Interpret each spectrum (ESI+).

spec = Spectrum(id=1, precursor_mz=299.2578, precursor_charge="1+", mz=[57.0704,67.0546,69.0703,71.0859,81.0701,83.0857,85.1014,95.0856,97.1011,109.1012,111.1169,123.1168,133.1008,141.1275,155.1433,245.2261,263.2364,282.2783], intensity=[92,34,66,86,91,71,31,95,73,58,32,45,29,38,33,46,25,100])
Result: Likely formula C18H34O3 ([M+H]+, ion C18H35O3+). Class: Fatty Acyls. Observed at 5.1 min.
Possible structures for C18H34O3 [M+H]+ (probability): 9-Oxooctadecanoic acid, CCCCCCCCCC(=O)CCCCCCCC(=O)O 0.46; 10-Oxooctadecanoic acid, CCCCCCCCC(=O)CCCCCCCCC(=O)O 0.05; FA 18:1+1O, CCCCCCCCC1OC1CCCCCCCC(=O)O 0.04; other 0.45
Peak assignments: 263.2364: C18H31O+; 245.2261: C18H29+; 155.1433: C10H19O+; 141.1275: C9H17O+; 133.1008: C10H13+; 123.1168: C9H15+; 111.1169: C8H15+; 109.1012: C8H13+; 97.1011: C7H13+; 95.0856: C7H11+; 85.1014: C6H13+; 83.0857: C6H11+; 81.0701: C6H9+; 71.0859: C5H11+; 69.0703: C5H9+; 67.0546: C5H7+; 57.0704: C4H9+

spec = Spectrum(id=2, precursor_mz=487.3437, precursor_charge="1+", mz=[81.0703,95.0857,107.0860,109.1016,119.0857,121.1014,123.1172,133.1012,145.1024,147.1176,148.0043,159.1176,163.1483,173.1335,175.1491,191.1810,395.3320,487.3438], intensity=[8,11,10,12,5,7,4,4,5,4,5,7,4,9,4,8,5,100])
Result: Best ion formula, uncertain: C30H47O5+. Observed at 5.1 min.
Peak assignments: 487.3438: C30H47O5+ precursor; 395.3320: C28H43O+; 175.1491: C13H19+; 173.1335: C13H17+; 163.1483: C12H19+; 159.1176: C12H15+; 147.1176: C11H15+; 133.1012: C10H13+; 123.1172: C9H15+; 121.1014: C9H13+; 119.0857: C9H11+; 109.1016: C8H13+; 107.0860: C8H11+; 95.0857: C7H11+; 81.0703: C6H9+

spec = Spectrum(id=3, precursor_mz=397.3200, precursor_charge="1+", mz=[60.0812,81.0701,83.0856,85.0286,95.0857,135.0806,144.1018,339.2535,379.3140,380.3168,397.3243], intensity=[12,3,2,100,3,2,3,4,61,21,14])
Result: Fragments with one fitting formula: 85.0286 C4H5O2+, 60.0812 C3H10N+. Commonly read as 85.0286 (the acylcarnitine marker), though other structures fit. Observed at 5.1 min.

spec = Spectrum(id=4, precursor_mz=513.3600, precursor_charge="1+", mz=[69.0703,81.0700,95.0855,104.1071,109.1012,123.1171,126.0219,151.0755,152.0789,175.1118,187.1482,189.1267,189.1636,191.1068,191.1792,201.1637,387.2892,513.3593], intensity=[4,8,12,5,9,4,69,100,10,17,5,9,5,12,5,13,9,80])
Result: Fragments with one fitting formula: 109.1012 C8H13+, 104.1071 C5H14NO+, 95.0855 C7H11+, 81.0700 C6H9+. Observed at 5.1 min.

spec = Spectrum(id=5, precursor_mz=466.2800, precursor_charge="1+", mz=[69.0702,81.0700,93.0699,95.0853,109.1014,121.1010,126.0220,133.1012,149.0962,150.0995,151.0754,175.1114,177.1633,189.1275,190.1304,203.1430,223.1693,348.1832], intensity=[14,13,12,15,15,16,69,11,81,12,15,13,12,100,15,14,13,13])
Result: Best ion formula, uncertain: C25H40NO7+. Observed at 5.1 min.
Peak assignments: 223.1693: C14H23O2+; 203.1430: C14H19O+; 189.1275: C13H17O+; 177.1633: C13H21+; 175.1114: C12H15O+; 151.0754: C9H11O2+; 149.0962: C10H13O+; 133.1012: C10H13+; 121.1010: C9H13+; 109.1014: C8H13+; 95.0853: C7H11+; 93.0699: C7H9+; 81.0700: C6H9+; 69.0702: C5H9+

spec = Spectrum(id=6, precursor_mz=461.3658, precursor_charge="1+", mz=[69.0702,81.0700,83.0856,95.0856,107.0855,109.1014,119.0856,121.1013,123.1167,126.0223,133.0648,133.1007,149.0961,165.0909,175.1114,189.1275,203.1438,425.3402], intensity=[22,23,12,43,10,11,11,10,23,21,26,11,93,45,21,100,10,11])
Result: Fragments with one fitting formula: 133.1007 C10H13+, 123.1167 C9H15+, 121.1013 C9H13+, 119.0856 C9H11+, 109.1014 C8H13+, 107.0855 C8H11+, 95.0856 C7H11+, 83.0856 C6H11+, 81.0700 C6H9+, 69.0702 C5H9+. Formula candidates: C26H53O4S+, score 0.45. Observed at 5.1 min.

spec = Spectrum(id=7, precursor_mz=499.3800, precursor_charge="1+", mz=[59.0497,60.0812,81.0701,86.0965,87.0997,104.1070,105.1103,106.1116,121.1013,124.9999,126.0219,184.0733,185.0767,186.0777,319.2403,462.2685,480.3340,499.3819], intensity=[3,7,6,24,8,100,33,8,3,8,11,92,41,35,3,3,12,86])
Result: Fragments with one fitting formula: 104.1070 C5H14NO+, 86.0965 C5H12N+, 81.0701 C6H9+, 60.0812 C3H10N+. Commonly read as 104.1070 (choline), though other structures fit. Observed at 5.1 min.

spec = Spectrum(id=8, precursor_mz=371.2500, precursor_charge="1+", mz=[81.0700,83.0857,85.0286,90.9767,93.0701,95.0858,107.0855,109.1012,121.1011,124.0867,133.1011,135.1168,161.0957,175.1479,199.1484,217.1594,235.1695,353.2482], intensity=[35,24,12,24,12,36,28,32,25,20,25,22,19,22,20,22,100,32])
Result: Fragments with one fitting formula: 135.1168 C10H15+, 133.1011 C10H13+, 121.1011 C9H13+, 109.1012 C8H13+, 107.0855 C8H11+, 95.0858 C7H11+, 93.0701 C7H9+, 85.0286 C4H5O2+, 83.0857 C6H11+, 81.0700 C6H9+. Observed at 5.1 min.

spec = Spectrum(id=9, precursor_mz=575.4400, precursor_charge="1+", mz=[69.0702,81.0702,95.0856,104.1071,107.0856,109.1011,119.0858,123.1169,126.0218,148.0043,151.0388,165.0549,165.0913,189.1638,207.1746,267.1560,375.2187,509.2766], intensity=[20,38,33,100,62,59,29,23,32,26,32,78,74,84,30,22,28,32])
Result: Fragments with one fitting formula: 123.1169 C9H15+, 119.0858 C9H11+, 109.1011 C8H13+, 107.0856 C8H11+, 104.1071 C5H14NO+, 95.0856 C7H11+, 81.0702 C6H9+, 69.0702 C5H9+. Commonly read as 104.1071 (choline), though other structures fit. Observed at 5.2 min.

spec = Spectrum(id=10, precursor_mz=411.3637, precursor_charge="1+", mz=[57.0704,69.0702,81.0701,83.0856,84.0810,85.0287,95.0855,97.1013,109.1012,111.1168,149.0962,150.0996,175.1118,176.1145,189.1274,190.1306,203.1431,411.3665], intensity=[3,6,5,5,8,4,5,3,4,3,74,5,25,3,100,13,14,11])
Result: [M+H]+ of C29H46O; a weak lead is CC(C)=CCCC(C)CCCC(C)=CCCC1(C)CCc2cc(C)c(C)c(C)c2O1 or something close to it. Observed at 5.2 min.
Possible structures (probability): CC(C)=CCCC(C)CCCC(C)=CCCC1(C)CCc2cc(C)c(C)c(C)c2O1 as [M+H]+ 0.09; CC(C)=CCCC(C)CCCC(C)CCCC1(C)CCc2c(C)c(O)c(C)c(C)c2O1 as [M+H-H2O]+ 0.06; CC(C)=CCCC(C)CCCC(C)=CCCC1(C)CCc2c(C)cc(C)c(C)c2O1 as [M+H]+ (in silico) 0.03; other 0.82
Peak assignments: 411.3665: C29H47O+ precursor; 203.1431: C14H19O+; 189.1274: C13H17O+; 175.1118: C12H15O+; 149.0962: C10H13O+; 109.1012: C8H13+; 95.0855: C7H11+; 83.0856: C6H11+; 81.0701: C6H9+; 69.0702: C5H9+

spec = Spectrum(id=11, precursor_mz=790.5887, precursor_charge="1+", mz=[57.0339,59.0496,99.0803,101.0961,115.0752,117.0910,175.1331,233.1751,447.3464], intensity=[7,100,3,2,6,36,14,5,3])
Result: [M+NH4]+ of C39H80O14, probably CC(O)COC(C)COC(C)COC(C)COC(C)COC(C)COC(C)COC(C)COC(C)COC(C)COC(C)COC(C)COC(C)CO. Class: Organooxygen compounds. Observed at 5.2 min.
Possible structures for C39H80O14 [M+NH4]+ (probability): CC(O)COC(C)COC(C)COC(C)COC(C)COC(C)COC(C)COC(C)COC(C)COC(C)COC(C)COC(C)COC(C)CO 0.77; other 0.23
Peak assignments: 233.1751: C12H25O4+; 175.1331: C9H19O3+; 117.0910: C6H13O2+; 115.0752: C6H11O2+; 59.0496: C3H7O+; 57.0339: C3H5O+

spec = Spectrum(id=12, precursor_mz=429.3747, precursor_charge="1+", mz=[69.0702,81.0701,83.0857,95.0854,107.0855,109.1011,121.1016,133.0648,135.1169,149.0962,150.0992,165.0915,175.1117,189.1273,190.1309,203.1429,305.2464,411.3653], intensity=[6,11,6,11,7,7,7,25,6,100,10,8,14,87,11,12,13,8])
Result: Formula candidates: C29H49O2+, score 0.74. If C29H49O2+: fragment formulas: 305.2464 C20H33O2+, 203.1429 C14H19O+, 189.1273 C13H17O+, 175.1117 C12H15O+, 165.0915 C10H13O2+, 149.0962 C10H13O+, 135.1169 C10H15+, 133.0648 C9H9O+, 121.1016 C9H13+, 109.1011 C8H13+, 107.0855 C8H11+, 95.0854 C7H11+, 83.0857 C6H11+, 81.0701 C6H9+, 69.0702 C5H9+. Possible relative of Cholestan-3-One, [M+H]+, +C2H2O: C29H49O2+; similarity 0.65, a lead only. Observed at 5.2 min.

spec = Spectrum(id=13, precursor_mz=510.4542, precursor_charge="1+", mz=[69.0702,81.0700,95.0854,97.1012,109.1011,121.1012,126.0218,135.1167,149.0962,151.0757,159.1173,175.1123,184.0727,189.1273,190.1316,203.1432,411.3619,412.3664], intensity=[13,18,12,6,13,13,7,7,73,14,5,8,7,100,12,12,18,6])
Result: Fragments with one fitting formula: 135.1167 C10H15+, 121.1012 C9H13+, 109.1011 C8H13+, 97.1012 C7H13+, 95.0854 C7H11+, 81.0700 C6H9+, 69.0702 C5H9+. Formula candidates: C31H60NO4+, score 0.30. Observed at 5.2 min.

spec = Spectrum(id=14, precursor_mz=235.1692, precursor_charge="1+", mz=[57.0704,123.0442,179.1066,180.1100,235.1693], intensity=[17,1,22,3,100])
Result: [M+H]+ of C15H22O2, probably 3,5-Ditert-butyl-4-hydroxybenzaldehyde, CC(C)(C)c1cc(C=O)cc(C(C)(C)C)c1O. Observed at 5.2 min.
Possible structures for C15H22O2 [M+H]+ (probability): 3,5-Ditert-butyl-4-hydroxybenzaldehyde, CC(C)(C)c1cc(C=O)cc(C(C)(C)C)c1O 0.88; 3,5-Di-tert-butylsalicylaldehyde, CC(C)(C)c1cc(C=O)c(O)c(C(C)(C)C)c1 0.06; other 0.06
Peak assignments: 235.1693: C15H23O2+ precursor; 179.1066: C11H15O2+ (piece *c1cc(C=O)cc(C(C)(C)C)c1O); 123.0442: C7H7O2+; 57.0704: C4H9+ (piece *C(C)(C)C)

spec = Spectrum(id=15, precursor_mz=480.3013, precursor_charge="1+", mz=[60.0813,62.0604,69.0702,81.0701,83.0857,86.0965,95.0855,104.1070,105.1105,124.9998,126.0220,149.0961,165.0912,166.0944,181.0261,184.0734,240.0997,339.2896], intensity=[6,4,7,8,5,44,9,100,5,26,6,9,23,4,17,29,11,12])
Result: Fragments with one fitting formula: 104.1070 C5H14NO+, 95.0855 C7H11+, 86.0965 C5H12N+, 81.0701 C6H9+, 69.0702 C5H9+, 60.0813 C3H10N+. Commonly read as 104.1070 (choline), though other structures fit. Observed at 5.2 min.

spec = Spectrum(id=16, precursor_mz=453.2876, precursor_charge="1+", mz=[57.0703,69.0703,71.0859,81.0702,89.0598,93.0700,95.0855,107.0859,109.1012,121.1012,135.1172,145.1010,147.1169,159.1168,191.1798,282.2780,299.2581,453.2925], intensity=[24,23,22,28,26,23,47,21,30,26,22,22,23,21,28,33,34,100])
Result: Fragments with one fitting formula: 159.1168 C12H15+, 147.1169 C11H15+, 145.1010 C11H13+, 135.1172 C10H15+, 121.1012 C9H13+, 109.1012 C8H13+, 107.0859 C8H11+, 95.0855 C7H11+, 93.0700 C7H9+, 89.0598 C4H9O2+, 81.0702 C6H9+, 71.0859 C5H11+, 69.0703 C5H9+, 57.0703 C4H9+. Commonly read as 89.0598 (polyethylene glycol unit), though other structures fit. Observed at 5.2 min.

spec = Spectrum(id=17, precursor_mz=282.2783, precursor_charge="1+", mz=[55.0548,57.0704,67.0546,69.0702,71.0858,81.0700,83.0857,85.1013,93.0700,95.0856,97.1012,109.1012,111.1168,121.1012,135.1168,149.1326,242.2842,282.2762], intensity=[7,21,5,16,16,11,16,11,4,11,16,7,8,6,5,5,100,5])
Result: Best ion formula, uncertain: C18H36NO+. Observed at 5.2 min.
Peak assignments: 282.2762: C18H36NO+ precursor; 149.1326: C11H17+; 135.1168: C10H15+; 121.1012: C9H13+; 111.1168: C8H15+; 109.1012: C8H13+; 97.1012: C7H13+; 95.0856: C7H11+; 93.0700: C7H9+; 85.1013: C6H13+; 83.0857: C6H11+; 81.0700: C6H9+; 71.0858: C5H11+; 69.0702: C5H9+; 67.0546: C5H7+; 57.0704: C4H9+; 55.0548: C4H7+

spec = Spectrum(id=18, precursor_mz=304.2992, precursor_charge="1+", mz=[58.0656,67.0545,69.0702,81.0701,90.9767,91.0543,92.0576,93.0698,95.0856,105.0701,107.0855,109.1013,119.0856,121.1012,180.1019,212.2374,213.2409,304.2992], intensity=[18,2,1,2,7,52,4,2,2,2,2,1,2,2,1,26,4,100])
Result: [M]+ of C21H38N; probably Benzododecinium, CCCCCCCCCCCC[N+](C)(C)Cc1ccccc1 or a near isomer. Observed at 5.2 min.
Possible structures for C21H38N [M]+ (probability): Benzododecinium, CCCCCCCCCCCC[N+](C)(C)Cc1ccccc1 0.79; other 0.21
Peak assignments: 304.2992: C21H38N+ precursor; 212.2374: C14H30N+; 95.0856: C7H11+; 93.0698: C7H9+; 91.0543: C7H7+; 81.0701: C6H9+; 58.0656: C3H8N+

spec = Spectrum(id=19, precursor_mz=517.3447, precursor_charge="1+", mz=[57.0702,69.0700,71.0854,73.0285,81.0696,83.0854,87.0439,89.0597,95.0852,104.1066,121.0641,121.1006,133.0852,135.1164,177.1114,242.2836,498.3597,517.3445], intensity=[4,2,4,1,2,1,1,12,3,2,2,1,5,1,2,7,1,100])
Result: Fragments with one fitting formula: 135.1164 C10H15+, 121.1006 C9H13+, 104.1066 C5H14NO+, 95.0852 C7H11+, 89.0597 C4H9O2+, 87.0439 C4H7O2+, 83.0854 C6H11+, 81.0696 C6H9+, 73.0285 C3H5O2+, 71.0854 C5H11+, 69.0700 C5H9+, 57.0702 C4H9+. Commonly read as 89.0597 (polyethylene glycol unit), though other structures fit. Observed at 5.2 min.

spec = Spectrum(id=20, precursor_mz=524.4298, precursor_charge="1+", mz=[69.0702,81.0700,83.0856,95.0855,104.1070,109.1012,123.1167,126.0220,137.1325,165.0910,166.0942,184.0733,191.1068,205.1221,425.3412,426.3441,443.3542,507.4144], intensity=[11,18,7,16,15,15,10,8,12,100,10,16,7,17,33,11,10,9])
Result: Likely formula C31H54O5 ([M+NH4]+, ion C31H58NO5+). Observed at 5.2 min.
Peak assignments: 443.3542: C29H47O3+; 425.3412: C29H45O2+; 205.1221: C13H17O2+; 191.1068: C12H15O2+; 184.0733: C9H12O4+•; 165.0910: C10H13O2+; 137.1325: C10H17+; 123.1167: C9H15+; 109.1012: C8H13+; 95.0855: C7H11+; 83.0856: C6H11+; 81.0700: C6H9+; 69.0702: C5H9+

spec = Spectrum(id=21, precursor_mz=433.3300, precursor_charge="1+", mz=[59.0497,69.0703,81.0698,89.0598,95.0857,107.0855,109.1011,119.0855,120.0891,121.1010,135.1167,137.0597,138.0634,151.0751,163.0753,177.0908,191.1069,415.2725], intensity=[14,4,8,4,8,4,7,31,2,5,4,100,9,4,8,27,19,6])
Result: Composition C27H45O4+; not identified further. A better scan would help confirm this. Observed at 5.3 min.
Peak assignments: 191.1069: C12H15O2+; 177.0908: C11H13O2+; 163.0753: C10H11O2+; 151.0751: C9H11O2+; 137.0597: C8H9O2+; 121.1010: C9H13+; 119.0855: C9H11+; 109.1011: C8H13+; 95.0857: C7H11+; 81.0698: C6H9+; 59.0497: C3H7O+

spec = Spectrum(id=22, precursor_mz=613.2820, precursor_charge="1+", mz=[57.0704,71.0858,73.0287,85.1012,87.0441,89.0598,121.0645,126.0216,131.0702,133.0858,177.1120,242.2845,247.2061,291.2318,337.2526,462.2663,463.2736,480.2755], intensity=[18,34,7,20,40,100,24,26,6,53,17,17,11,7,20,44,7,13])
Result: Likely formula C26H45NO10S2 ([M+NH4]+, ion C26H49N2O10S2+). Class: Steroids and steroid derivatives. Observed at 5.3 min.
Possible structures for C26H45NO10S2 [M+NH4]+ (probability): 3-Sulfocholyltaurine, CC(CCC(=O)NCCS(=O)(=O)O)C1CCC2C3C(O)CC4CC(OS(=O)(=O)O)CCC4(C)C3CC(O)C12C 0.10; other 0.90
Peak assignments: 463.2736: C23H43O7S+; 291.2318: C19H31O2+; 247.2061: C17H27O+; 242.2845: C16H36N+; 177.1120: C8H17O4+; 133.0858: C6H13O3+; 131.0702: C6H11O3+; 126.0216: C2H8NO3S+; 121.0645: C8H9O+; 89.0598: C4H9O2+; 87.0441: C4H7O2+; 85.1012: C6H13+; 73.0287: C3H5O2+; 71.0858: C5H11+; 57.0704: C4H9+

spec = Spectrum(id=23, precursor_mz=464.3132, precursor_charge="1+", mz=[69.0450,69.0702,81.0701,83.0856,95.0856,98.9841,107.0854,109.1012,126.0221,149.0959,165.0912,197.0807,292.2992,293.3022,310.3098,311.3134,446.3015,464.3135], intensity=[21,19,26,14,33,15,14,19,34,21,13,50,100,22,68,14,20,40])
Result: Likely formula C23H46NO6P ([M+H]+, ion C23H47NO6P+). A better scan would help confirm this. Observed at 5.3 min.
Peak assignments: 464.3135: C23H47NO6P+ precursor; 446.3015: C23H45NO5P+; 310.3098: C20H40NO+; 292.2992: C20H38N+; 165.0912: C10H13O2+; 149.0959: C10H13O+; 109.1012: C8H13+; 107.0854: C8H11+; 98.9841: H4O4P+; 95.0856: C7H11+; 83.0856: C6H11+; 81.0701: C6H9+; 69.0702: C5H9+

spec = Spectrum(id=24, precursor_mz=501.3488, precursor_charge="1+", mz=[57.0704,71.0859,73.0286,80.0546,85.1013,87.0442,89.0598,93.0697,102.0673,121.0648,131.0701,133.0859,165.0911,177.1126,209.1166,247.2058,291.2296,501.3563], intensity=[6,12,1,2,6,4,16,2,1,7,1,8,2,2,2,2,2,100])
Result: Fragments with one fitting formula: 93.0697 C7H9+, 89.0598 C4H9O2+, 87.0442 C4H7O2+, 85.1013 C6H13+, 73.0286 C3H5O2+, 71.0859 C5H11+, 57.0704 C4H9+. Commonly read as 89.0598 (polyethylene glycol unit), though other structures fit. Observed at 5.3 min.

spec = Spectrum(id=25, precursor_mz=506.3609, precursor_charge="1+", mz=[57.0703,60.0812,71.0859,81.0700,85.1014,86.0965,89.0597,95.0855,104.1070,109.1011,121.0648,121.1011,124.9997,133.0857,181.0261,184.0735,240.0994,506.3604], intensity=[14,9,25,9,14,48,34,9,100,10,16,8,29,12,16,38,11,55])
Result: Likely the lipid LPC O-18:2 (C26H52NO6P, [M+H]+). Observed at 5.3 min.
Peak assignments: 506.3604: C26H53NO6P+ precursor; 240.0994: C8H19NO5P+; 184.0735: C5H15NO4P+; 181.0261: C5H10O5P+; 124.9997: C2H6O4P+; 121.1011: C9H13+; 121.0648: C8H9O+; 109.1011: C8H13+; 104.1070: C5H14NO+; 95.0855: C7H11+; 86.0965: C5H12N+; 85.1014: C6H13+; 81.0700: C6H9+; 71.0859: C5H11+; 60.0812: C3H10N+; 57.0703: C4H9+

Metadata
Organism: Mus musculus
Mass spectrometer: Q Exactive
Preparation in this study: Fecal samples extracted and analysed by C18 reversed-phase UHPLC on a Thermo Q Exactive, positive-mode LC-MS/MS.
Time: before sleep disruption
Treatment: sleep disruption
Method: C18 RP UHPLC, Q Exactive, positive mode
Strain: C57BL/6N
Material: feces
Latitude and longitude as deposited: 42.06 N, 87.67 W
Medium: high-fat diet
Data set: ONR MouseStudy
Keywords: Sleep Disruption
